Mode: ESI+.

{"Id": "S1", "PrecursorCharge": "1+", "Pepmass": 121.0498, "mz": [52.017,56.964,67.029,70.013,77.041,79.019,79.053,84.959,94.040,95.037,121.051], "intensity": [2.8,9.6,15.5,1.7,2.4,2.3,1.8,1.6,36.2,1.5,100.0], "assignment": ["","","C3H3N2+ loss of C2H2N2","","","","","","C4H4N3+ loss of HCN","","C5H5N4+ (precursor)"]}
ID: Ion C5H5N4+, likely [M+H]+ of C5H4N4; structure open. This spectrum alone may not be enough to confirm it. Observed at 4.3 min.
Possible structures for C5H4N4 [M+H]+ (probability): Purine, c1ncc2nc[nH]c2n1 0.51; not listed 0.49

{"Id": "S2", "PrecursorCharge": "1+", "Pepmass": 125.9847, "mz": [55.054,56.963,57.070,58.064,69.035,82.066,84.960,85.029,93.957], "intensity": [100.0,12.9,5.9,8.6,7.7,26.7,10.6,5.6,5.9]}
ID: Formula: undetermined. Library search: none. Observed at 4.3 min.

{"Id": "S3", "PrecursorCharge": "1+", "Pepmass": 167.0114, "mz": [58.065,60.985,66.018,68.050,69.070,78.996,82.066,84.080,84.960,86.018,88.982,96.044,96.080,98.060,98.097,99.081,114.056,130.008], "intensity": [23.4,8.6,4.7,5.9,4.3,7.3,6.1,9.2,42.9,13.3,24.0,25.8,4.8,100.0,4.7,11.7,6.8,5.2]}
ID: Likely inorganic or metal-containing ion. A better scan would help confirm this. Observed at 4.3 min.

{"Id": "S4", "PrecursorCharge": "1+", "Pepmass": 170.1161, "mz": [58.065,68.050,70.064,78.997,86.018,88.981,96.044,96.080,98.059,98.096,99.081,156.138], "intensity": [100.0,4.1,4.1,12.3,15.7,46.4,10.1,4.5,39.4,13.5,7.0,20.8], "assignment": ["C3H8N+ loss of C6H8O2","C4H6N+ loss of C5H10O2","C4H8N+ loss of C5H8O2","","","","C5H6NO+ loss of C4H10O","C6H10N+ loss of C3H6O2","C5H8NO+ loss of C4H8O","C6H12N+ loss of C3H4O2","C6H11O+ loss of C3H5NO",""]}
ID: Ion C9H16NO2+, likely [M+H]+ of C9H15NO2; structure open. Observed at 4.3 min.

{"Id": "S5", "PrecursorCharge": "1+", "Pepmass": 152.1060, "mz": [55.054,58.065,69.070,83.049,96.081,97.065,110.097,111.081,112.075], "intensity": [4.6,100.0,6.1,5.0,8.6,23.2,13.9,5.4,18.9], "assignment": ["C4H7+ loss of C5H7NO","C3H8N+ loss of C6H6O","C5H9+ loss of C4H5NO","C5H7O+ loss of C4H7N","C6H10N+ loss of C3H4O","C6H9O+ loss of C3H5N","C7H12N+ loss of C2H2O","C7H11O+ loss of C2H3N","C6H10NO+ loss of C3H4"]}
ID: Ion C9H14NO+, likely [M+H]+ of C9H13NO; structure open. Observed at 4.3 min.

{"Id": "S6", "PrecursorCharge": "1+", "Pepmass": 152.1060, "mz": [58.065,69.070,83.049,96.080,97.065,110.097,111.081,112.075], "intensity": [100.0,5.7,6.2,7.7,16.9,9.1,4.7,16.5], "assignment": ["C3H8N+ loss of C6H6O","C5H9+ loss of C4H5NO","C5H7O+ loss of C4H7N","C6H10N+ loss of C3H4O","C6H9O+ loss of C3H5N","C7H12N+ loss of C2H2O","C7H11O+ loss of C2H3N","C6H10NO+ loss of C3H4"]}
ID: Ion C9H14NO+, likely [M+H]+ of C9H13NO; structure open. Observed at 4.4 min.

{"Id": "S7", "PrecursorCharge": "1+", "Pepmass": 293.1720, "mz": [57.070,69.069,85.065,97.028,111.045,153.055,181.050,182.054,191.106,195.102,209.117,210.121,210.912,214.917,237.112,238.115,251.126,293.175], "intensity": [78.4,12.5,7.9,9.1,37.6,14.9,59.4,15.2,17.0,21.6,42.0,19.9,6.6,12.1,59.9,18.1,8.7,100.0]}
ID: Losses from the precursor: C4H8 to 237.112. Candidate ion formulas, none certain: C17H25O4+, score 0.75. If right, neutral C17H24O4, [M+H]+. If C17H25O4+: main product ions: 237.112 C13H17O4+, 209.117 C12H17O3+, 195.102 C11H15O3+, 191.106 C12H15O2+, 181.050 C9H9O4+, 153.055 C8H9O3+, 111.045 C6H7O2+, 97.028 C5H5O2+, 85.065 C5H9O+, 69.069 C5H9+, 57.070 C4H9+. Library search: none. Observed at 4.4 min.

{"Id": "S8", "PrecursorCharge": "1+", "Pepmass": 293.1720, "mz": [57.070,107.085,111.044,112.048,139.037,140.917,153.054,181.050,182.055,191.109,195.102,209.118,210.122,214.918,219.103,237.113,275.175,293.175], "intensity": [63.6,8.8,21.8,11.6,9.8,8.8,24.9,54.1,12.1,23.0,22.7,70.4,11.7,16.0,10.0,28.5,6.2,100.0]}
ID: Losses from the precursor: C4H8 to 237.113. Candidate ion formulas, none certain: C17H25O4+, score 0.85. If right, neutral C17H24O4, [M+H]+. If C17H25O4+: assigned ions: 237.113 C13H17O4+, 219.103 C13H15O3+, 209.118 C12H17O3+, 195.102 C11H15O3+, 181.050 C9H9O4+, 153.054 C8H9O3+, 111.044 C6H7O2+, 107.085 C8H11+, 57.070 C4H9+. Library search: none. Observed at 4.5 min.

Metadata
Source: Streptomyces sp.
Preparation in this study: Extracts of broth and mycelium from cultures in medium A and GYM, some with XAD resin; Agilent 6550 Q-TOF LC-MS; data converted to mzXML.
This injection: strain: CBMAI 2043; material: mycelium
Project: Endophytic Streptomyces sp. CBMAI 2043
